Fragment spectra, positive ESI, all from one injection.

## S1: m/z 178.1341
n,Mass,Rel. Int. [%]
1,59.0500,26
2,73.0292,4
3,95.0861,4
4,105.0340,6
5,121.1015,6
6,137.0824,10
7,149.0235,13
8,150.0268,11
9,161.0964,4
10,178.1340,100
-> By mass alone: 121.1015 C9H13+, 95.0861 C7H11+. Elutes at 11.0 min.

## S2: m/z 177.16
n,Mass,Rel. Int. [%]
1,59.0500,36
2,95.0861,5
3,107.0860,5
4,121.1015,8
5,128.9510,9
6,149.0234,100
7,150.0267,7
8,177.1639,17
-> No annotation. Elutes at 11.1 min.

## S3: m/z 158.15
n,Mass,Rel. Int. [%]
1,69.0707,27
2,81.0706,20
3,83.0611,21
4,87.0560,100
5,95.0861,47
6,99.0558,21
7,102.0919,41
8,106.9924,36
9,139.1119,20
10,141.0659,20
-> Unknown. Elutes at 11.3 min.

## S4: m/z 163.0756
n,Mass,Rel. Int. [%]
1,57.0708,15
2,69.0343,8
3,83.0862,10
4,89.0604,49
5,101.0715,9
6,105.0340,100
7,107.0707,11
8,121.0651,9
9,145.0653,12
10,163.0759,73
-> By mass alone: 121.0651 C8H9O+, 89.0604 C4H9O2+. Elutes at 11.3 min.

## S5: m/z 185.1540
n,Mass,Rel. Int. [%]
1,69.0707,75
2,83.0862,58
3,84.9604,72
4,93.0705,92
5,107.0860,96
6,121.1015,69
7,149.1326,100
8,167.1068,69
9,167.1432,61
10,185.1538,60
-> By mass alone: 167.1432 C11H19O+. Elutes at 11.3 min.

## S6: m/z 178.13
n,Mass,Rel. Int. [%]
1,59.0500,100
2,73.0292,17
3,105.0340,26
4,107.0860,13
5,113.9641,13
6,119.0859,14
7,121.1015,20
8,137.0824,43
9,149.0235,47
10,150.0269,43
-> Unassigned. Elutes at 11.4 min.

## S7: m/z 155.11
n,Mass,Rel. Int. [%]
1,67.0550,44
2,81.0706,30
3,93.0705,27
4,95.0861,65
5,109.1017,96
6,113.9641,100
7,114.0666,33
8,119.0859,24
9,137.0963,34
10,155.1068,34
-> Unknown. Elutes at 11.4 min.

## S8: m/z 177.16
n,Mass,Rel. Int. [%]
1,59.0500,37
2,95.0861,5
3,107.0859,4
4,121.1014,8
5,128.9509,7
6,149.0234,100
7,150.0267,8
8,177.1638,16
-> No confident match or formula. Elutes at 11.4 min.

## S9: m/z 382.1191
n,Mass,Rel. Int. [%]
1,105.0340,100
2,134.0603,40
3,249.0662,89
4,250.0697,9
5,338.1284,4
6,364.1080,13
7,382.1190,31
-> Unassigned. Elutes at 11.4 min.

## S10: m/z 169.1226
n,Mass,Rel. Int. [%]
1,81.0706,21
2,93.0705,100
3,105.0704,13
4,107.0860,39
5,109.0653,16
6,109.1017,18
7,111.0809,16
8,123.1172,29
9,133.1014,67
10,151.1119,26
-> By mass alone: 151.1119 C10H15O+, 123.1172 C9H15+, 111.0809 C7H11O+, 109.1017 C8H13+, 109.0653 C7H9O+, 107.0860 C8H11+, 93.0705 C7H9+. Elutes at 11.4 min.

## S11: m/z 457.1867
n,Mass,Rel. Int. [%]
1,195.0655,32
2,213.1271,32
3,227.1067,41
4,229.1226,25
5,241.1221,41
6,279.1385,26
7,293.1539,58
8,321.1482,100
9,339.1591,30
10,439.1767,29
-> Probably not a sample metabolite as such: calcium adduct ion, CaC16H35NO11+. Confidence 0.63. Elutes at 11.5 min.

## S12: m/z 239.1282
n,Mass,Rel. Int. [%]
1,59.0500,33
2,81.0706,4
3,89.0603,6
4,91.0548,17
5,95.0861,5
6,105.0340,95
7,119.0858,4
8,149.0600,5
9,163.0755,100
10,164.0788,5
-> By mass alone: 95.0861 C7H11+, 91.0548 C7H7+, 89.0603 C4H9O2+. Elutes at 11.5 min.

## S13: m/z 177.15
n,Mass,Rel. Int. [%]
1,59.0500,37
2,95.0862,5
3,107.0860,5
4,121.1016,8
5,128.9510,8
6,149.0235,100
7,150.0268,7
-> By mass alone: 121.1016 C9H13+. Elutes at 11.6 min.

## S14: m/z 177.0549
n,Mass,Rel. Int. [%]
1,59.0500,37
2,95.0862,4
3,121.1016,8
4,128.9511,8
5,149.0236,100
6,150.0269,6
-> No confident match or formula. Elutes at 11.6 min.

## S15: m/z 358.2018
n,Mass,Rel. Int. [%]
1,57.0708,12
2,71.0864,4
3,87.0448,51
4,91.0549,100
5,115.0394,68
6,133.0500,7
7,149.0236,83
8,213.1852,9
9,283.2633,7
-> By mass alone: 133.0500 C5H9O4+, 115.0394 C5H7O3+. Elutes at 11.6 min.

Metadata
Organism: Aspergillus terreus
Acquired on: Q Exactive
Title: FAC-MS A terreus
MassIVE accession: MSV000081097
